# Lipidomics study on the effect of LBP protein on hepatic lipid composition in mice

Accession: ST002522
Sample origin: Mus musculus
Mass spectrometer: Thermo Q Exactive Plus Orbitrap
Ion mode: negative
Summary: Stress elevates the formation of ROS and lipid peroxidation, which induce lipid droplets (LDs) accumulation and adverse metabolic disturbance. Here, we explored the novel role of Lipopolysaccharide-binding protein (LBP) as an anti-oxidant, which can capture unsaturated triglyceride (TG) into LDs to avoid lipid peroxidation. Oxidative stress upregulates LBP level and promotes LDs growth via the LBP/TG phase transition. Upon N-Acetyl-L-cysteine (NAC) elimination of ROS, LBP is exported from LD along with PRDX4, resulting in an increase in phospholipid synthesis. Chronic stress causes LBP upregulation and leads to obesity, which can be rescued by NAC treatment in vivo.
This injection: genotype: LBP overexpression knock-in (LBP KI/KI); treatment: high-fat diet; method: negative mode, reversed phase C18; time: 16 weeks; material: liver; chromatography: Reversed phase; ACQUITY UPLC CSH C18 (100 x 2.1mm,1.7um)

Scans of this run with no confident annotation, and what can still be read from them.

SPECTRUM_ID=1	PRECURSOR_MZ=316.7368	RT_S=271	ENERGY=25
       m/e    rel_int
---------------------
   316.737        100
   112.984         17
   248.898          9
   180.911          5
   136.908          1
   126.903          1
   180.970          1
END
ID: Reads as inorganic or metal-containing ion. (p = 0.80)

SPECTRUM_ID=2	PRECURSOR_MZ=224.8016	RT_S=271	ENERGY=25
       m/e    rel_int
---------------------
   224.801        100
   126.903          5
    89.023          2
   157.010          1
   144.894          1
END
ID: Reads as inorganic or metal-containing ion. (p = 0.80)

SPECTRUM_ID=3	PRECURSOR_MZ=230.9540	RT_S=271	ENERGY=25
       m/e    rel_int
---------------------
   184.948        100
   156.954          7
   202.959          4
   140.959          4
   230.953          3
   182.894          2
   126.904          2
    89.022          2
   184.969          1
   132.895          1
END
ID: Reads as inorganic or metal-containing ion. (p = 0.80)

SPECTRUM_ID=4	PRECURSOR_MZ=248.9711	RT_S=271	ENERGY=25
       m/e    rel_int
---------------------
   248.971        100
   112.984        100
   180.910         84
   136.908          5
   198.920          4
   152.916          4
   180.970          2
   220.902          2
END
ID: Reads as inorganic or metal-containing ion. A better scan would help confirm this. (p = 0.78) The spectrum may be mixed.

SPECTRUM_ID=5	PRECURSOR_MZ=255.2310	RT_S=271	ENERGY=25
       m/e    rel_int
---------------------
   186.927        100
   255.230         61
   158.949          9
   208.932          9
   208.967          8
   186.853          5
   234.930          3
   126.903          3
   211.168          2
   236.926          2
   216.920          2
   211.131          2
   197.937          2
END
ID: Reads as inorganic or metal-containing ion. (p = 0.80) The spectrum may be mixed.

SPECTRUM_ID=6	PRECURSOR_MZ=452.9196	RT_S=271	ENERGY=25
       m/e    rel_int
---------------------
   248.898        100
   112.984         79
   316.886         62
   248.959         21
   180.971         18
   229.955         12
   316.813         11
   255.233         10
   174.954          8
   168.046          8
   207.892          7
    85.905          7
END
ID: Reads as inorganic or metal-containing ion. (p = 0.80)

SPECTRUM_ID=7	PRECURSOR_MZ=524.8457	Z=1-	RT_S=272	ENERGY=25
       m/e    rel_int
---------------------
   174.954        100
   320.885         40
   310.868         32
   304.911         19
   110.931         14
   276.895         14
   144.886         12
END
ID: Reads as inorganic or metal-containing ion. (p = 0.80)

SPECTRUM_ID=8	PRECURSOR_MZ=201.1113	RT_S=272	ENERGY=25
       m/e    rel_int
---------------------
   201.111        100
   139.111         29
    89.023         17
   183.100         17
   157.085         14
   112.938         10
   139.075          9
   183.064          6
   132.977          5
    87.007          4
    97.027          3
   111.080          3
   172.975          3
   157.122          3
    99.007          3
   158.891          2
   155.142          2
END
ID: Ion formula probably C10H17O4-.

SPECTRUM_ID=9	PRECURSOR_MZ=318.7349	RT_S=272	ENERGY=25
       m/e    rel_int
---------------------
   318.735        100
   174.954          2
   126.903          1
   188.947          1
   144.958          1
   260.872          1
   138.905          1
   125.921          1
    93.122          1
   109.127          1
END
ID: Reads as inorganic or metal-containing ion. (p = 0.80)

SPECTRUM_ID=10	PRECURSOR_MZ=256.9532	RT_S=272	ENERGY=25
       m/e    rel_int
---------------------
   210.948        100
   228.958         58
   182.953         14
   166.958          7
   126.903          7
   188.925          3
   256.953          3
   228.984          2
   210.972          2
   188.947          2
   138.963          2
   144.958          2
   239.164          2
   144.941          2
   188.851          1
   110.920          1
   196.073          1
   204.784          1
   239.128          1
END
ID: Reads as inorganic or metal-containing ion. (p = 0.80)

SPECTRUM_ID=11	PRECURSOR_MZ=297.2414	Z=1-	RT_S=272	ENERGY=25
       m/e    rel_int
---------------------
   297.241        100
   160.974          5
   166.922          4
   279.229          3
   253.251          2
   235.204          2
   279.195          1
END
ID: Ion formula probably C18H33O3-. A better scan would help confirm this.

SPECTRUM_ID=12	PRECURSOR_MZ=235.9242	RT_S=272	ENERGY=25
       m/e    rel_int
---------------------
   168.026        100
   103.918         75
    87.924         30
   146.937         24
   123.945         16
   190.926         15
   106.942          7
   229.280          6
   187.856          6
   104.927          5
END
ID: Reads as inorganic or metal-containing ion. (p = 0.80)

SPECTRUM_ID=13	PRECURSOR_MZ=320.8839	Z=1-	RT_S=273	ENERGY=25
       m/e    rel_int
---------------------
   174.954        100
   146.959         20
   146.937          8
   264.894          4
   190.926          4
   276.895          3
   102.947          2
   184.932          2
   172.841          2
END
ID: Reads as inorganic or metal-containing ion. (p = 0.80)

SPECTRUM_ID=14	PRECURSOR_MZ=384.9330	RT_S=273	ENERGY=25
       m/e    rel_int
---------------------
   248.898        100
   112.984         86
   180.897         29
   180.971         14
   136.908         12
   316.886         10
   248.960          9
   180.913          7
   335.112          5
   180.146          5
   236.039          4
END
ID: Reads as inorganic or metal-containing ion. (p = 0.80) The spectrum may be mixed.

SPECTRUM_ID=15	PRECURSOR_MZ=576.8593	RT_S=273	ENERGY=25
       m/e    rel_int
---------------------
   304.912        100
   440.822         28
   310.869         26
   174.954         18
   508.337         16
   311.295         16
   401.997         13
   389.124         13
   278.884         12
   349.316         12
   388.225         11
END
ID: Reads as inorganic or metal-containing ion. (p = 0.80)

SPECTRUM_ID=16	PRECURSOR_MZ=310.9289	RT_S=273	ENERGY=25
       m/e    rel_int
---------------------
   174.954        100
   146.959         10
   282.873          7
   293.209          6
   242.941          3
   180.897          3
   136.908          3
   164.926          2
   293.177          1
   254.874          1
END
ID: Reads as inorganic or metal-containing ion. (p = 0.80)

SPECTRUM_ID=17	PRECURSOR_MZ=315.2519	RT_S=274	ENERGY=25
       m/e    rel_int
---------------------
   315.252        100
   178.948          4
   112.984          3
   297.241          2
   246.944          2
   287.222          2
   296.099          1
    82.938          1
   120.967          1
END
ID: Ion formula C18H35O4-; adduct and structure open. A better scan would help confirm this.

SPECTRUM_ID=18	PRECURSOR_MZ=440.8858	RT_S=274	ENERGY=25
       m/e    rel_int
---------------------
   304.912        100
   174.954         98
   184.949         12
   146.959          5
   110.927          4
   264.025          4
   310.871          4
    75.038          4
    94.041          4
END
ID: Reads as inorganic or metal-containing ion. A better scan would help confirm this. (p = 0.78)

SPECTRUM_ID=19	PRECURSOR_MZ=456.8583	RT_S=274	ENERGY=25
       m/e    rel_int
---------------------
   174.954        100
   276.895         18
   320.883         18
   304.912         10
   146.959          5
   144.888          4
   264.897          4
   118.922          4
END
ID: Reads as inorganic or metal-containing ion. (p = 0.80)
